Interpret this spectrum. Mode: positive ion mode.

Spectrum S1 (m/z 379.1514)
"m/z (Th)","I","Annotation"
"91.0547","112","C7H7+"
"119.0494","999","C8H7O+"
"120.0539","77",""
"221.1171","142","C13H17O3+"
"377.2309","190",""
"379.1519","237","C21H24NaO5+ precursor"
Interpretation: Likely formula C21H24O5 ([M+Na]+, ion C21H24NaO5+). A better scan would help confirm this. Estimated probability 0.78. Eluted at 893 s.

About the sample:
Organism: Pseudo-nitzschia multistriata
Mass spectrometer: Bruker Daltonics maXis series
Medium: artificial sea water
Material: cell pellet endo-metabolites
Dataset: MetaboLights MTBLS1714 - GNPS A metabolomics exploration of the sexual phase in the marine diatom Pseudo-nitzschia multistriata
Tags: GNPS Metabolomics MetaboLights
